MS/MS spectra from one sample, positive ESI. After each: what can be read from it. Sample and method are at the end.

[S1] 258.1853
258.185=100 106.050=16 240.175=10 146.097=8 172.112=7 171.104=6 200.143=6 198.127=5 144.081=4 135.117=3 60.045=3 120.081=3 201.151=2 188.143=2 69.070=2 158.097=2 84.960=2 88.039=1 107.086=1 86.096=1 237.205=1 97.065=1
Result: Ion formula C17H24NO+; adduct and structure open. It comes off at 3.1 min.
Fragment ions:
- m/z 60.045 C2H6NO+
- m/z 69.070 C5H9+
- m/z 86.096 C5H12N+
- m/z 97.065 C6H9O+
- m/z 107.086 C8H11+
- m/z 120.081 C8H10N+
- m/z 135.117 C10H15+
- m/z 144.081 C10H10N+
- m/z 146.097 C10H12N+
- m/z 158.097 C11H12N+
- m/z 171.104 C12H13N+•
- m/z 172.112 C12H14N+
- m/z 188.143 C13H18N+
- m/z 198.127 C14H16N+
- m/z 200.143 C14H18N+
- m/z 201.151 C14H19N+•
- m/z 240.175 C17H22N+
- m/z 258.185 precursor

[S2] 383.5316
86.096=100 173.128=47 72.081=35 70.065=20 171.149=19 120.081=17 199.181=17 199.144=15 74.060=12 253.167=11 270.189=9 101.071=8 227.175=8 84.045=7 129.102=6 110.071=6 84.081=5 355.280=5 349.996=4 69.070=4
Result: Small ions: 173.128 C8H17N2O2+, 171.149 C9H19N2O+, 129.102 C6H13N2O+, 120.081 C8H10N+, 110.071 C5H8N3+, 101.071 C4H9N2O+, 86.096 C5H12N+, 84.081 C5H10N+, 84.045 C4H6NO+, 74.060 C3H8NO+, 72.081 C4H10N+, 70.065 C4H8N+. Formula: undetermined. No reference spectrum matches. It comes off at 2.8 min.

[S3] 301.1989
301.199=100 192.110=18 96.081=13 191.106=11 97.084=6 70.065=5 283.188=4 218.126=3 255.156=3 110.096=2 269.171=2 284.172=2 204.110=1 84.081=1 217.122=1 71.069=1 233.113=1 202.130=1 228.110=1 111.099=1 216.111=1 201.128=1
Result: Mass differences fit H2O to 283.188, C2H6O to 255.156. Small ions: 110.096 C7H12N+, 96.081 C6H10N+, 84.081 C5H10N+, 70.065 C4H8N+. Formula: undetermined. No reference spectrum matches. It comes off at 3.9 min.

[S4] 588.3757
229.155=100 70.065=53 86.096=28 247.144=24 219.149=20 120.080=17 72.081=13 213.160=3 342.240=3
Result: C31H50N5O6+; most likely C31H49N5O6 as [M+H]+. No structure assigned. It comes off at 3.8 min.
Fragment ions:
- m/z 70.065 C4H8N+
- m/z 72.081 C4H10N+
- m/z 86.096 C5H12N+
- m/z 120.080 C8H10N+
- m/z 219.149 C13H19N2O+
- m/z 229.155 C11H21N2O3+
- m/z 247.144 C14H19N2O2+

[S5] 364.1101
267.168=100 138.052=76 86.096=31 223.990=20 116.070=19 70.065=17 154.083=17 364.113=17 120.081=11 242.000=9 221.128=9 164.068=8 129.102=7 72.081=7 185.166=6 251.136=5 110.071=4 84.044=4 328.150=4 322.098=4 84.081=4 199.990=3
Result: Small ions: 120.081 C8H10N+, 116.070 C5H10NO2+, 86.096 C5H12N+, 72.081 C4H10N+, 70.065 C4H8N+. Formula: undetermined. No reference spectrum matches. It comes off at 2.5 min.

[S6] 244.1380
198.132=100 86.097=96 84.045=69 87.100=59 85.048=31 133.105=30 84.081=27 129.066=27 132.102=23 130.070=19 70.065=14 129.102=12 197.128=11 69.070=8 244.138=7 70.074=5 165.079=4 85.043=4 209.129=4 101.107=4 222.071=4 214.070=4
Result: Mass differences fit CH2O2 to 198.132. Small ions: 132.102 C6H14NO2+, 86.097 C5H12N+, 84.081 C5H10N+, 84.045 C4H6NO+, 70.065 C4H8N+, 69.070 C5H9+. Formula: undetermined. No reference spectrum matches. It comes off at 2.1 min.

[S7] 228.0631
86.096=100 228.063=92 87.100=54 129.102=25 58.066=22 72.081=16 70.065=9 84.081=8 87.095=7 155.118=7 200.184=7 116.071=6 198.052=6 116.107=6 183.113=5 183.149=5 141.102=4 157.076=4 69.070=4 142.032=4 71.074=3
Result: Ion formula C11H11NNaO3+; adduct and structure open. This ion alone may not settle the call. Much of the strong signal is not assigned to this ion. It comes off at 2.4 min.

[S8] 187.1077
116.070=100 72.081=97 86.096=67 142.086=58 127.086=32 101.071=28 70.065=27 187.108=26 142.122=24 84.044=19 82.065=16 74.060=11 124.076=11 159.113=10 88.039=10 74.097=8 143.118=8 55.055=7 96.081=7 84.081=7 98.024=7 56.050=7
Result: Ion formula probably C8H15N2O3+. This spectrum alone may not be enough to confirm it. It comes off at 2.6 min.
Fragment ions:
- m/z 55.055 C4H7+
- m/z 56.050 C3H6N+
- m/z 70.065 C4H8N+
- m/z 72.081 C4H10N+
- m/z 74.060 C3H8NO+
- m/z 74.097 C4H12N+
- m/z 82.065 C5H8N+
- m/z 84.044 C4H6NO+
- m/z 84.081 C5H10N+
- m/z 86.096 C5H12N+
- m/z 88.039 C3H6NO2+
- m/z 96.081 C6H10N+
- m/z 98.024 C4H4NO2+
- m/z 101.071 C4H9N2O+
- m/z 116.070 C5H10NO2+
- m/z 124.076 C7H10NO+
- m/z 127.086 C6H11N2O+
- m/z 142.086 C7H12NO2+
- m/z 143.118 C7H15N2O+
- m/z 159.113 C7H15N2O2+
- m/z 187.108 precursor

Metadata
Source given for the study: environmental samples
Acquired on: Q Exactive
Study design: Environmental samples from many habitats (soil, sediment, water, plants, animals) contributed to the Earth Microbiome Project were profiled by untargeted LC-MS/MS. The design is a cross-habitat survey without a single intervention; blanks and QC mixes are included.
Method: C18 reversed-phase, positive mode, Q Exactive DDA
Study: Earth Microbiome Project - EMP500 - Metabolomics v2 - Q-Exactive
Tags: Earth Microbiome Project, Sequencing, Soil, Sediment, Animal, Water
